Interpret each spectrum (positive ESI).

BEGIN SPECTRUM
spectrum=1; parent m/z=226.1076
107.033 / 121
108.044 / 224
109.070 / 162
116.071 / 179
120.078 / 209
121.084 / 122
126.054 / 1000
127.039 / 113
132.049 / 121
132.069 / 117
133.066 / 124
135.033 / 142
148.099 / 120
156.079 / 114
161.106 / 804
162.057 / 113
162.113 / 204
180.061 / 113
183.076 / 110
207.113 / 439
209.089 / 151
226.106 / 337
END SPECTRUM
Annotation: Best ion formula, uncertain: C11H16NO4+. This scan alone may not settle the call. Observed at 1.0 min.
Assigned peaks: 226.106 C11H16NO4+ (precursor); 162.057 C9H8NO2+ loss of C2H8O2; 133.066 C9H9O+ loss of C2H7NO3; 127.039 C6H7O3+ loss of C5H9NO; 126.054 C6H8NO2+; 116.071 C5H10NO2+; 108.044 C6H6NO+; 107.033 C3H7O4+

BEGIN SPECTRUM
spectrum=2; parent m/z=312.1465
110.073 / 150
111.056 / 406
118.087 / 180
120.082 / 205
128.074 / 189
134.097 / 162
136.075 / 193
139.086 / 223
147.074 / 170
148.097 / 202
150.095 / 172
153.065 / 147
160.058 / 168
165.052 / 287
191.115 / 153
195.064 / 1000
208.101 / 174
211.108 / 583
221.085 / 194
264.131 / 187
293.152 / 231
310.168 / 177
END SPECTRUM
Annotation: Mass differences fit C3H9NO2 to 221.085, C6H10O5 to 150.095. Low-mass fragments fit 118.087 C5H12NO2+. Observed at 1.1 min.

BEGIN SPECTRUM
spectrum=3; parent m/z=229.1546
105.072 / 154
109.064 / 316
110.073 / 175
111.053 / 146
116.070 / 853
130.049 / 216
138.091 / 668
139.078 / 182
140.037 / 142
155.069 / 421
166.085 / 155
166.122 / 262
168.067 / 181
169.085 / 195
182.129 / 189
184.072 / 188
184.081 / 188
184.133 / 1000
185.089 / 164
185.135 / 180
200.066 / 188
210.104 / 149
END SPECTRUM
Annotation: Ion C11H21N2O3+, likely [M+H]+ of C11H20N2O3; structure open. This scan alone may not settle the call. Observed at 1.1 min.
Assigned peaks: 184.133 C10H18NO2+ loss of CH3NO; 169.085 C9H13O3+ loss of C2H8N2; 166.122 C10H16NO+ loss of CH5NO2; 166.085 C9H12NO2+ loss of C2H9NO; 155.069 C8H11O3+ loss of C3H10N2; 138.091 C8H12NO+ loss of C3H9NO2; 130.049 C5H8NO3+ loss of C6H13N; 116.070 C5H10NO2+; 109.064 C7H9O+; 105.072 C8H9+

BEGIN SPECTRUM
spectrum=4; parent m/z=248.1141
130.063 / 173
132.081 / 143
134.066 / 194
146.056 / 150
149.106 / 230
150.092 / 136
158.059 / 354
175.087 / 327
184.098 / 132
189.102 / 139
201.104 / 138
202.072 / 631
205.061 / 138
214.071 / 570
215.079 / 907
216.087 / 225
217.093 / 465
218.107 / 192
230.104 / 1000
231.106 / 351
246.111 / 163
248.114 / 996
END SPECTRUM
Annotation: Mass differences fit H2O to 230.104, CH4O to 216.087, C2H6O to 202.072, CH2O2 + H2O to 184.098. Observed at 1.1 min.

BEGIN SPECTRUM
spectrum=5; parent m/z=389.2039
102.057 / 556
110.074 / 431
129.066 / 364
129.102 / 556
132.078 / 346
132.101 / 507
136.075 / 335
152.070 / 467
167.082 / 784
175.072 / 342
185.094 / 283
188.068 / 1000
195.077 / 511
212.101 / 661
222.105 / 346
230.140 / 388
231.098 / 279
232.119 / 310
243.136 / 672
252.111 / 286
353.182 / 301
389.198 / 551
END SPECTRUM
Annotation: Mass differences fit 2 H2O to 353.182. Low-mass fragments fit 102.057 C4H8NO2+. Observed at 1.1 min.

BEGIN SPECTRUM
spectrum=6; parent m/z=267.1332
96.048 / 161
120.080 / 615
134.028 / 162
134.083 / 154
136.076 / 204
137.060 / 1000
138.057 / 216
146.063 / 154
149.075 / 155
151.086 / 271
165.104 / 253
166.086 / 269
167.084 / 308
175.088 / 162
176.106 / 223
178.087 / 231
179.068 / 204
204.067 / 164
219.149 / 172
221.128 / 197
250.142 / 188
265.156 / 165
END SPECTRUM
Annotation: Ranked ion formulas (unconfirmed): C13H19N2O4+ (75% of fragment height). The first would be C13H18N2O4 as [M+H]+. Assuming C13H19N2O4+: assigned ions: 221.128 C12H17N2O2+, 204.067 C11H10NO3+, 178.087 C10H12NO2+, 176.106 C11H14NO+, 175.088 C10H11N2O+, 167.084 C8H11N2O2+, 166.086 C9H12NO2+, 165.104 C9H13N2O+, 151.086 C8H11N2O+, 138.057 C7H8NO2+, 137.060 C8H9O2+, 136.076 C8H10NO+, 134.083 C5H12NO3+, 120.080 C8H10N+. Mass differences fit CH2O2 to 221.128. Observed at 1.1 min.

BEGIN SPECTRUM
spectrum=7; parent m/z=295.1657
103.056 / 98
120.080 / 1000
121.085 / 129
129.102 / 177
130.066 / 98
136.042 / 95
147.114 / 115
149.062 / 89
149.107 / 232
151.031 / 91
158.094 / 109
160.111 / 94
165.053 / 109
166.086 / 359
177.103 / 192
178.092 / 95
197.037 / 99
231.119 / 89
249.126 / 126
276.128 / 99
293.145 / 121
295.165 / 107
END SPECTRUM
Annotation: Best ion formula, uncertain: C15H23N2O4+. This scan alone may not settle the call. Observed at 1.2 min.
Assigned peaks: 295.165 C15H23N2O4+ (precursor); 249.126 C13H17N2O3+ loss of C2H6O; 177.103 C10H13N2O+; 166.086 C9H12NO2+; 160.111 C11H14N+; 149.107 C9H13N2+; 147.114 C6H15N2O2+; 130.066 C9H8N+; 129.102 C6H13N2O+; 120.080 C8H10N+; 103.056 C8H7+

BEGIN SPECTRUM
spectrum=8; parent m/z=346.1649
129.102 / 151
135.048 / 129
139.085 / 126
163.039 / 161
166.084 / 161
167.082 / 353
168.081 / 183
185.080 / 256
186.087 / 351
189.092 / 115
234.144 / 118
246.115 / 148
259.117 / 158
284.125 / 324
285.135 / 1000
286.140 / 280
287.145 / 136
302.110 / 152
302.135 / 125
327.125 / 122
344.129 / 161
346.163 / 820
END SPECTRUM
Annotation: Ion C19H24NO5+, likely [M+H]+ of C19H23NO5; structure open. This scan alone may not settle the call. Observed at 1.2 min.
Assigned peaks: 346.163 C19H24NO5+ (precursor); 284.125 C17H18NO3+ loss of C2H6O2; 246.115 C14H16NO3+; 189.092 C12H13O2+; 185.080 C9H13O4+; 168.081 C12H10N+; 163.039 C9H7O3+

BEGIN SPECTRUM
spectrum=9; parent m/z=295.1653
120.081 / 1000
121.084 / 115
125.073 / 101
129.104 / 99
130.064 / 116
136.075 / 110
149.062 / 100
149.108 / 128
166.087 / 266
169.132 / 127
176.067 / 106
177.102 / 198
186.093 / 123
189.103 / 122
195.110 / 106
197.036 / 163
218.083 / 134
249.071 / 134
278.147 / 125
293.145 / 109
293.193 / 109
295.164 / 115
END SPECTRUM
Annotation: Best ion formula, uncertain: C15H23N2O4+. Observed at 1.2 min.
Assigned peaks: 295.164 C15H23N2O4+ (precursor); 218.083 C12H12NO3+ loss of C3H11NO; 189.103 C11H13N2O+; 186.093 C12H12NO+; 177.102 C10H13N2O+; 169.132 C9H17N2O+; 166.087 C9H12NO2+; 149.108 C9H13N2+; 149.062 C9H9O2+; 136.075 C8H10NO+; 130.064 C9H8N+; 129.104 C6H13N2O+; 120.081 C8H10N+

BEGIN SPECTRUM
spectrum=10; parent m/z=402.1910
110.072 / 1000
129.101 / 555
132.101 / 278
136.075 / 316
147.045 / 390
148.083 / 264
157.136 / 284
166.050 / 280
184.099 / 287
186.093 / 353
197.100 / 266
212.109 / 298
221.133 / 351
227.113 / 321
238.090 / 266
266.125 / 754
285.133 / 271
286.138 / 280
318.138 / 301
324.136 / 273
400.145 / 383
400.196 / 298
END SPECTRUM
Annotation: Unknown. Observed at 1.3 min.

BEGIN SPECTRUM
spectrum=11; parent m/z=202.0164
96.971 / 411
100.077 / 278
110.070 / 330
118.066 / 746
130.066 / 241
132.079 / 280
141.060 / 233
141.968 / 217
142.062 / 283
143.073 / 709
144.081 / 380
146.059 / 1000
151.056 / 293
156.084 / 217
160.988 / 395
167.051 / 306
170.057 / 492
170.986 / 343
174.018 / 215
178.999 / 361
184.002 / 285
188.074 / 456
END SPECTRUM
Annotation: Unknown. Observed at 1.3 min.

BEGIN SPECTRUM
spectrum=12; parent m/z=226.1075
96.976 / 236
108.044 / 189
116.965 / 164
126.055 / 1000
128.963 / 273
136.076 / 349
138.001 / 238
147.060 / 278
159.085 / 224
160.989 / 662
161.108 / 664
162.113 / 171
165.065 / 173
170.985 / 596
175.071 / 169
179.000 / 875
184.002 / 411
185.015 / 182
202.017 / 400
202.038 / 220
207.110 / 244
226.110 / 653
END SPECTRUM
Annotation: No confident match or formula. Observed at 1.3 min.

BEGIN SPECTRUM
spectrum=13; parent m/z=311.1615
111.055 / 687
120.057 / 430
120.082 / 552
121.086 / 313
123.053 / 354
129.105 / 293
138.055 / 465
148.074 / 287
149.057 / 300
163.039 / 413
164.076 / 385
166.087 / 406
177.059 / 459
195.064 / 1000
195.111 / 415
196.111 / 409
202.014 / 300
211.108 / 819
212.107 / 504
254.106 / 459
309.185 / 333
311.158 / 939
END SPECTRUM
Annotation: Low-mass fragments fit 121.086 C5H13O3+. Observed at 1.3 min.

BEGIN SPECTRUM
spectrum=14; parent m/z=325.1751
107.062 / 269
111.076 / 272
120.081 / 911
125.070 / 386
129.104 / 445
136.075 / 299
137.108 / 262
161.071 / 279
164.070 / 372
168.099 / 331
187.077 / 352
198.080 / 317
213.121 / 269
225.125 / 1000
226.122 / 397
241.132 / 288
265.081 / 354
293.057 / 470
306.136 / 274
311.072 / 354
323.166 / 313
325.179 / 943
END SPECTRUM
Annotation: No annotation. Observed at 1.4 min.

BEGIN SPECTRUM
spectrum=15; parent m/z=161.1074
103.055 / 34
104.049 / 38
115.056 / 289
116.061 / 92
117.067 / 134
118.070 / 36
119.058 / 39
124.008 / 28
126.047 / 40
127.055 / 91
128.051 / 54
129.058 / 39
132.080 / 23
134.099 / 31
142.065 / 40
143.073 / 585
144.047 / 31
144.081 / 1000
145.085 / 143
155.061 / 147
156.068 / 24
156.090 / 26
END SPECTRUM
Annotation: Likely Tryptamine, NCCc1c[nH]c2ccccc12 (C10H12N2, [M+H]+). Likely class: Indoles and derivatives. Observed at 1.4 min.
Candidates for C10H12N2 [M+H]+, with the chance of each: Tryptamine, NCCc1c[nH]c2ccccc12, p=0.82; something else, p=0.18
Assigned peaks: 144.081 C10H10N+ loss of NH3; 115.056 C9H7+ loss of CH6N2

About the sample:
Sample origin: Homo sapiens
MS platform: maXis
Study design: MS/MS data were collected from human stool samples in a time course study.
Material: stool
Method: maXis instrument, MS/MS
Study: Human Stool Study from Human Stool
Tags: Human, Time Course, Stool
